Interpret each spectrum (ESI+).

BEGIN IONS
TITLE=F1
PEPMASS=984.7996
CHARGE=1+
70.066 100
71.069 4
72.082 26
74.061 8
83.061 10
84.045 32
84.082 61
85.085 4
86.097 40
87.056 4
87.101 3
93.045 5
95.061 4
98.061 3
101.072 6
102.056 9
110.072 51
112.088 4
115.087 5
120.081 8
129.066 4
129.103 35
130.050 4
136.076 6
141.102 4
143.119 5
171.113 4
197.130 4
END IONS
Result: Low-mass fragments fit 110.072 C5H8N3+, 84.082 C5H10N+, 70.066 C4H8N+. Often a marker: 110.072 (histidine immonium), 84.082 (lysine or pipecolate immonium), 70.066 (proline immonium); isomers are possible. Eluted at 2.3 min.

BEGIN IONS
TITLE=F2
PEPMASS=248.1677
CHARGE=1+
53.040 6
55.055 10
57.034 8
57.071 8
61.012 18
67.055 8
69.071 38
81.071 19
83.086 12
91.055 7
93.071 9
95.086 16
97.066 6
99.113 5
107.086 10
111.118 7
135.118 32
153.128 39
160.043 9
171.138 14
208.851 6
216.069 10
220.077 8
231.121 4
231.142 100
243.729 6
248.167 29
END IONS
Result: Mass differences fit NH3 to 231.142. Composition C12H26NO2S+; not identified further. Eluted at 2.6 min.

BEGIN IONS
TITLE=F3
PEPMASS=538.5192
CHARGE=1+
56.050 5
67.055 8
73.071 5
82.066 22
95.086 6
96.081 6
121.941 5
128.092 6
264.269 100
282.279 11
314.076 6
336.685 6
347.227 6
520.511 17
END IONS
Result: Mass differences fit H2O to 520.511. Composition C34H68NO3+; not identified further. A better scan would help confirm this. Eluted at 4.8 min.

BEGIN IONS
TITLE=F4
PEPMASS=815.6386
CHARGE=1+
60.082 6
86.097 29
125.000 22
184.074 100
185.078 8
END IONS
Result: Low-mass fragments fit 86.097 C5H12N+, 60.082 C3H10N+. Eluted at 4.9 min.

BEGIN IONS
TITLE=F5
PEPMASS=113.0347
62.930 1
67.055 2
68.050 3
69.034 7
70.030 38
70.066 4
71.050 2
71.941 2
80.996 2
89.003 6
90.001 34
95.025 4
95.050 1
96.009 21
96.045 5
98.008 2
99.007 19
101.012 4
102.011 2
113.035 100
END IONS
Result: Mass differences fit NH3 to 96.009, HNCO to 70.030. Likely Uracil, O=c1cc[nH]c(=O)[nH]1 (C4H4N2O2, [M+H]+). Eluted at 6.0 min.

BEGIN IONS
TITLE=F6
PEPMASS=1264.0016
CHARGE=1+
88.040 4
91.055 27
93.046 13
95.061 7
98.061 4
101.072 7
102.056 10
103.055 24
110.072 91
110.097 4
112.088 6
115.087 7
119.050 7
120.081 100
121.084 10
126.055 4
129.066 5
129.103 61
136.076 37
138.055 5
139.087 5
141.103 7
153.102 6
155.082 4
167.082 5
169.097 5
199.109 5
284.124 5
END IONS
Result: Low-mass fragments fit 129.103 C6H13N2O+, 120.081 C8H10N+, 110.072 C5H8N3+. Often a marker: 120.081 (phenylalanine immonium), 110.072 (histidine immonium); isomers are possible. Eluted at 6.0 min.

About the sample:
Sample origin: Mus musculus
MS platform: Q Exactive Plus
Study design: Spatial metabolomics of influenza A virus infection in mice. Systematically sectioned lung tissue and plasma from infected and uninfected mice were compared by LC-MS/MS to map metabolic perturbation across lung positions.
Material: lung tissue
Extract: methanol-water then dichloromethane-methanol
Treatment: influenza A virus infection
Health: influenza
Method: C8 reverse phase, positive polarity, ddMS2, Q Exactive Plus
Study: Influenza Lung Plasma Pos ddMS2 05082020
